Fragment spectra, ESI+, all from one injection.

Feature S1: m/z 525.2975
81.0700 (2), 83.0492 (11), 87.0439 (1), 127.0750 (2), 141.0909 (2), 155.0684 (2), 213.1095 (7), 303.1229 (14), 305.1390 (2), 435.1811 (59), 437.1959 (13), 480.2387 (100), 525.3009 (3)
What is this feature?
Small ions: 83.0492 C5H7O+. RT = 218 s

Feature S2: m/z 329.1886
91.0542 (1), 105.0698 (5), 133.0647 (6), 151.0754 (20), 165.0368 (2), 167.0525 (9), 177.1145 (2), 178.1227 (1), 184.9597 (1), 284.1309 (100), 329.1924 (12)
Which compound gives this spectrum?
Small ions: 151.0754 C9H11O2+. RT = 218 s

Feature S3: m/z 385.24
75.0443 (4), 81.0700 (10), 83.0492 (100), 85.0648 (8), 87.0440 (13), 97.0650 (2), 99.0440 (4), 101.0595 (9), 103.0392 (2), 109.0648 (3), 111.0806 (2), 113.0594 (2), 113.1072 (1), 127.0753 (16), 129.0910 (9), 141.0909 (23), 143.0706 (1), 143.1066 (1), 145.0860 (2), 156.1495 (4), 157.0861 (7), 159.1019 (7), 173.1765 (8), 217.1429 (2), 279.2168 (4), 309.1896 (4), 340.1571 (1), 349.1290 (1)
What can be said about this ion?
Small ions: 141.0909 C8H13O2+, 127.0753 C7H11O2+, 87.0440 C4H7O2+, 83.0492 C5H7O+, 81.0700 C6H9+. RT = 219 s

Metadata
Source given for the study: environmental samples
Mass spectrometer: Q Exactive
Preparation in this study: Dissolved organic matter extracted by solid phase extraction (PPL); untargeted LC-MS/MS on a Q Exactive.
Run details: material: coral reef dissolved organic matter (PPL extract); setting: coral reef incubation experiment; extract: solid phase extraction PPL
Study: Coral reef DOM - REACTOME Hawaii 2017
Tags: Coral, Incubation, Marine DOM
